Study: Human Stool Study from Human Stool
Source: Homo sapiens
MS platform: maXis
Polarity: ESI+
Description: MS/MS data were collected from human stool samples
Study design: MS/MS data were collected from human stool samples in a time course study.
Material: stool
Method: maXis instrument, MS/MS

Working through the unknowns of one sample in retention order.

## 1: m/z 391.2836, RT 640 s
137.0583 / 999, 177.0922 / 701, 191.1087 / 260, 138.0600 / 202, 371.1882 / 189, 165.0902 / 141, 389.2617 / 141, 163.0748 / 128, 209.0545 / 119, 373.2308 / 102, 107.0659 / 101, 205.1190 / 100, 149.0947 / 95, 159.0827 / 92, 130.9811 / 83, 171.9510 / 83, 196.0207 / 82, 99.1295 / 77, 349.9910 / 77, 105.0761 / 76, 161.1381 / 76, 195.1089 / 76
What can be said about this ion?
Best ion formula, uncertain: C24H39O4+.

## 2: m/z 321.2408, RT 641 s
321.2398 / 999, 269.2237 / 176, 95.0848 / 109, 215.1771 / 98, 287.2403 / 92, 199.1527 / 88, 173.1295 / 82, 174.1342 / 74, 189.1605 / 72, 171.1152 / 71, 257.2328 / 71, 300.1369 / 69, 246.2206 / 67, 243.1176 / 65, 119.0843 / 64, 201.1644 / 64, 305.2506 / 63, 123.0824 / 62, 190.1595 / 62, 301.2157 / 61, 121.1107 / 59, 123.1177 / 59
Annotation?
The ion is C20H33O3+. This scan alone may not settle the call.

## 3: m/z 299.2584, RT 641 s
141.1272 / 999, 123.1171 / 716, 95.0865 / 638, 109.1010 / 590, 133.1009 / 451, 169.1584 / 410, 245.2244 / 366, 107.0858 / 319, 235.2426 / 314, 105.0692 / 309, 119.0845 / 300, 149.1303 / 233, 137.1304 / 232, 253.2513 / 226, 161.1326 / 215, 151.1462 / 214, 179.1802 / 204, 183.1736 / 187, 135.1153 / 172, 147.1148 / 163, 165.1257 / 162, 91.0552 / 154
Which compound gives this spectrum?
Neutral losses: CH2O2 to 253.2513, CH2O2 + H2O to 235.2426. Fragment formulas: 141.1272 C9H17O+, 123.1171 C9H15+, 109.1010 C8H13+, 95.0865 C7H11+. Best ion formula, uncertain: C18H35O3+. Likely class: Fatty Acyls. (p = 0.90)

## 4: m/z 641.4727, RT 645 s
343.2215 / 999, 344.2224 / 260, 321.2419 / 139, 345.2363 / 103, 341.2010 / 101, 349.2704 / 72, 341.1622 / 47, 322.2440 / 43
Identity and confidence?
Tentative formulas, best first: C35H65N2O8+ 0.09.

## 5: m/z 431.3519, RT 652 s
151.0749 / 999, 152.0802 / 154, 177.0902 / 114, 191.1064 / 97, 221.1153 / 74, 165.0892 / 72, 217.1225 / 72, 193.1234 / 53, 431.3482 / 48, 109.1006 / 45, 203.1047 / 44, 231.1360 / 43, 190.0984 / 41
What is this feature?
C28H47O3+; most likely C28H46O3 as [M+H]+. No structure assigned. (p = 0.82).
Ranked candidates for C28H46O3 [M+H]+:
  8% Cc1c(O)cc2c(c1C)OC(C)(C(=O)CCC(C)CCCC(C)CCCC(C)C)CC2 (in silico)
  4% Cc1c(O)cc2c(c1C)OC(C)(CCCC(C)CCCC(C)CCCC(C)C)CC2=O
  88% not listed

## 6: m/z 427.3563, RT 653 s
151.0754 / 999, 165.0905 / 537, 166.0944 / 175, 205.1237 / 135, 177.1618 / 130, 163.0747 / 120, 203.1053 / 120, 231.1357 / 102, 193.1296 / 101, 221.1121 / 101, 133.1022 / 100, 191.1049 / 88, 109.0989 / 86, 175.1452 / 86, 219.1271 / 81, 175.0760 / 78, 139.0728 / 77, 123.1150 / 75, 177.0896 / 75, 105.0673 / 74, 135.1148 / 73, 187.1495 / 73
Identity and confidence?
Assigned ions: 165.0905 C10H13O2+, 151.0754 C9H11O2+. Best ion formula, uncertain: C29H47O2+. (p = 0.57).
Ranked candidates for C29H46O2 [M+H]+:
  39% CCCCCC=CCC=CCCCCCCCC1(C)CCc2cc(O)c(C)c(C)c2O1
  61% not listed

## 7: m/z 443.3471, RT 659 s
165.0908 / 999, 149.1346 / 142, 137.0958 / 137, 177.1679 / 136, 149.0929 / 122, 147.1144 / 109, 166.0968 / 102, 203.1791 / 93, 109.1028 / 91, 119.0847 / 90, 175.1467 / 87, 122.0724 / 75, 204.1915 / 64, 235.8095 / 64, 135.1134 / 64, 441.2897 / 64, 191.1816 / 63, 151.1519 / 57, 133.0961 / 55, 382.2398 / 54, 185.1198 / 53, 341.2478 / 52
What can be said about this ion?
By mass alone: 133.0961 C5H13N2O2+. Tentative formulas, best first: C24H47N2O5+ 0.21.

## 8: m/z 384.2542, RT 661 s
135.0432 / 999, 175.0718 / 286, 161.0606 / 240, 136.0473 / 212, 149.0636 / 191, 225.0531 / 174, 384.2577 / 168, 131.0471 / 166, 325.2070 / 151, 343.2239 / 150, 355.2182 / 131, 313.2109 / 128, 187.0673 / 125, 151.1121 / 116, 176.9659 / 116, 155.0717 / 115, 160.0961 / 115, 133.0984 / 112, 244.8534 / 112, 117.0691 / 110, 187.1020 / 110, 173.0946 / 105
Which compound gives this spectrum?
Tentatively guineensine, CC(C)CNC(=O)C=CC=CCCCCCCC=Cc1ccc2c(c1)OCO2 or a related isomer (C24H33NO3, [M+H]+). Much of the strong signal is not assigned to this ion.

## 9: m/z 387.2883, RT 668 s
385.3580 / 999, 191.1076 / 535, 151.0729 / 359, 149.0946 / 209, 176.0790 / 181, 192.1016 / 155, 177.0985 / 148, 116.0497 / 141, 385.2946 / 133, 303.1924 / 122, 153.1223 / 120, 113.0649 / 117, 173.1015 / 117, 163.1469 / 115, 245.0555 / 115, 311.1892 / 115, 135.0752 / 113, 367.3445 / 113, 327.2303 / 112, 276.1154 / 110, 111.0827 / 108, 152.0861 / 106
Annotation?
Best ion formula, uncertain: C25H39O3+. This ion alone may not settle the call. Much of the strong signal is not assigned to this ion.

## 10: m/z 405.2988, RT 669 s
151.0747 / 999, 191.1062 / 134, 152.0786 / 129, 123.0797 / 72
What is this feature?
Likely 11'-Carboxy-gamma-chromanol, Cc1c(O)cc2c(c1C)OC(C)(CCCC(C)CCCC(C)CCC(=O)O)CC2 or a close isomer (C25H40O4, [M+H]+). Likely class: Prenol lipids. (p = 0.70).
Ranked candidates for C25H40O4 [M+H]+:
  70% 11'-Carboxy-gamma-chromanol, Cc1c(O)cc2c(c1C)OC(C)(CCCC(C)CCCC(C)CCC(=O)O)CC2
  30% not listed

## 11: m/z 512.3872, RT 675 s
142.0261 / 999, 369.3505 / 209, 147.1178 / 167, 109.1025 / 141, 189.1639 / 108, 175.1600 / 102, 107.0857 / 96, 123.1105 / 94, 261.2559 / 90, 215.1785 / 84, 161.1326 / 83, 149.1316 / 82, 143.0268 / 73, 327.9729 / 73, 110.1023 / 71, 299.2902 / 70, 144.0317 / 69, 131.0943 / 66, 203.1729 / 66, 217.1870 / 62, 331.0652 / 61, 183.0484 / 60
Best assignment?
Best ion formula, uncertain: C29H55NO4P+. (p = 0.55)

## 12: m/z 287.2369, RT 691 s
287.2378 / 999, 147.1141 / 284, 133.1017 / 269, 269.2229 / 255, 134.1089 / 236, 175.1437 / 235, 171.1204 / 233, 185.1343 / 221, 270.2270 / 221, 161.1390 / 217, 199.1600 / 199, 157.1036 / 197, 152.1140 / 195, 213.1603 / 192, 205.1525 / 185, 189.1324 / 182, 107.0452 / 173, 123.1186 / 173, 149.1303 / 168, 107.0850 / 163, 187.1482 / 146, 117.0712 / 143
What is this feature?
Peaks explained: 187.1482 C14H19+, 133.1017 C10H13+, 107.0850 C8H11+. The ion is C20H31O+. Much of the strong signal is not assigned to this ion.

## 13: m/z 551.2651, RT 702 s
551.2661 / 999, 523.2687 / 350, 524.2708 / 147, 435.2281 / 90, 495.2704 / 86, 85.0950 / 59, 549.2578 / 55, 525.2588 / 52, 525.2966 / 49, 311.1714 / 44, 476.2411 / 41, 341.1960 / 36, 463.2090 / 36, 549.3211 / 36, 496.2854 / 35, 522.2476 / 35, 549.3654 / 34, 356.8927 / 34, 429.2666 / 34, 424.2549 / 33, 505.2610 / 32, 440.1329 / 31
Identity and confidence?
Neutral losses: CO to 523.2687. Best ion formula, uncertain: C33H35N4O4+. (p = 0.53)

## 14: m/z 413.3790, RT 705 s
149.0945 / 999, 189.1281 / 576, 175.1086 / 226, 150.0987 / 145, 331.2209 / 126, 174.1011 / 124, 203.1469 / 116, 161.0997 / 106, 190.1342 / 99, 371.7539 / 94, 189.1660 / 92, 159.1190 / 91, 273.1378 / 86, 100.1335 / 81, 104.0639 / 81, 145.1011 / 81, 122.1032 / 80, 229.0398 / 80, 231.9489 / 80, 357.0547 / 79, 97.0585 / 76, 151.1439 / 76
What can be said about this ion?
Assigned ions: 189.1281 C13H17O+, 145.1011 C11H13+. Best ion formula, uncertain: C29H49O+. Much of the strong signal is not assigned to this ion.

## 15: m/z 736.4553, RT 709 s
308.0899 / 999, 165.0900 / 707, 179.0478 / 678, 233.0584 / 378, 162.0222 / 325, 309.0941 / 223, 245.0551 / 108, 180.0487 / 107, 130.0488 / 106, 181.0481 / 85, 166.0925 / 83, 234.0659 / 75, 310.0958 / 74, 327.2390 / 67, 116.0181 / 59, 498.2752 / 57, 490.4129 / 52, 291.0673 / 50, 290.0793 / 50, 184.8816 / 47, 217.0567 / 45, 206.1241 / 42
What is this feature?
Assigned ions: 165.0900 C10H13O2+, 162.0222 C5H8NO3S+. C39H66N3O8S+; most likely C39H65N3O8S as [M+H]+. No structure assigned. (p = 0.88)

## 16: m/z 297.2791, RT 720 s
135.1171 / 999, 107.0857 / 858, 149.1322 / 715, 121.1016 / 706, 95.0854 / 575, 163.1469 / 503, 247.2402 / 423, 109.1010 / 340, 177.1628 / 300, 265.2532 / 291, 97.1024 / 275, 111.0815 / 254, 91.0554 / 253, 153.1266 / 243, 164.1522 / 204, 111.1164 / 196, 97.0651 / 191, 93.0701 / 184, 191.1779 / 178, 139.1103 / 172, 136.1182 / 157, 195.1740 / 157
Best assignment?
Neutral losses: CH4O to 265.2532. Tentatively the lipid FA 18:1 methyl ester (C19H36O2, [M+H]+). (p = 0.57)

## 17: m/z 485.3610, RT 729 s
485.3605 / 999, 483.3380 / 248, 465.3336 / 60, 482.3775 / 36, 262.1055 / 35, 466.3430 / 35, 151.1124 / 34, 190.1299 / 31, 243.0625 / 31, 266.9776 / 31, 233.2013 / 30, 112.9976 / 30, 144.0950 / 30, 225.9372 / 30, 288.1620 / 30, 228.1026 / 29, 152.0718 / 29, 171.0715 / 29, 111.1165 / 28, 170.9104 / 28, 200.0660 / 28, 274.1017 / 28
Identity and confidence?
By mass alone: 151.1124 C10H15O+, 111.1165 C8H15+.

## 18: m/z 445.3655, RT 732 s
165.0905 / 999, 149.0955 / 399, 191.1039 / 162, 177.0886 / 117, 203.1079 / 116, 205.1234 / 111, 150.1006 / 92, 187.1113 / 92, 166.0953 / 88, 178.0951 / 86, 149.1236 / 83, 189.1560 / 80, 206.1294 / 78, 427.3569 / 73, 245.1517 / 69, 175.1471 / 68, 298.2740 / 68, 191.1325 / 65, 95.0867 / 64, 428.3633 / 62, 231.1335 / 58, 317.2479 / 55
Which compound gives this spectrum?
Fragments: 205.1234 C13H17O2+, 203.1079 C13H15O2+, 165.0905 C10H13O2+, 149.0955 C10H13O+. Best ion formula, uncertain: C29H49O3+. Likely class: Prenol lipids. (p = 0.78)

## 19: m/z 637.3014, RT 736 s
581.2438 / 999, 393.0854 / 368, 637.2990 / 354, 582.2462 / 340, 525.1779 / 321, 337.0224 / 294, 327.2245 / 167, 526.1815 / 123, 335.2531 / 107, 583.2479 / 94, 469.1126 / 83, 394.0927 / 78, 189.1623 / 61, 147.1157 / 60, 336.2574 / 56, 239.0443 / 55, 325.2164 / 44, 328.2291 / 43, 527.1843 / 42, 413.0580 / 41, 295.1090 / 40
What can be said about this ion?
Fragment formulas: 581.2438 C29H43O8P2+, 525.1779 C25H35O8P2+, 393.0854 C15H23O8P2+. Best ion formula, uncertain: C33H51O8P2+. (p = 0.58).
Ranked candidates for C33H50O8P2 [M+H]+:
  47% CC(C)(C)c1ccc(OP2(=O)OCC3(CO2)COP(=O)(Oc2ccc(C(C)(C)C)cc2C(C)(C)C)OC3)c(C(C)(C)C)c1
  53% not listed

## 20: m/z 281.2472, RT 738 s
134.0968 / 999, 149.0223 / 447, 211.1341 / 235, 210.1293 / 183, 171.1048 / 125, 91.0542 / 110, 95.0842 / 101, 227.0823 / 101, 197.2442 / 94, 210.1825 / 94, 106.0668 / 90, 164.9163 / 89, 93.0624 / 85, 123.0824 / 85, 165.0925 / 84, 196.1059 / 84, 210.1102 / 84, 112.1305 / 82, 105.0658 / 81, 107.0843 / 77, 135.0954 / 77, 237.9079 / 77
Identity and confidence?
Unassigned.

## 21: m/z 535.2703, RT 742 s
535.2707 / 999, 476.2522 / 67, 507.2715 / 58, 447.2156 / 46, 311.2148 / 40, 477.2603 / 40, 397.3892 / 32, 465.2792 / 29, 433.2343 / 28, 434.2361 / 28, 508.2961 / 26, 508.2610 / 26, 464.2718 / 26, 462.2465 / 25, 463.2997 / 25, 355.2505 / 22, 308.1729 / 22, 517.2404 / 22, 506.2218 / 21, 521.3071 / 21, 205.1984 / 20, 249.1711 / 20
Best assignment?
Neutral losses: HCN to 508.2610, CO to 507.2715.

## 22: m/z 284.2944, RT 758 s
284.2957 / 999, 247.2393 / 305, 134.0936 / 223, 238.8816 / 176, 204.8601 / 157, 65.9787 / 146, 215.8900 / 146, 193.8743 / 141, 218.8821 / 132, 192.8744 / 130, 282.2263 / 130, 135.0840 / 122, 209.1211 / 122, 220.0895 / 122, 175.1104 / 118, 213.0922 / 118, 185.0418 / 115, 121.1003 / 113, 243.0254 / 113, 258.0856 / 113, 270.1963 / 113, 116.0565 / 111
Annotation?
Best ion formula, uncertain: C18H38NO+. Much of the strong signal is not assigned to this ion.
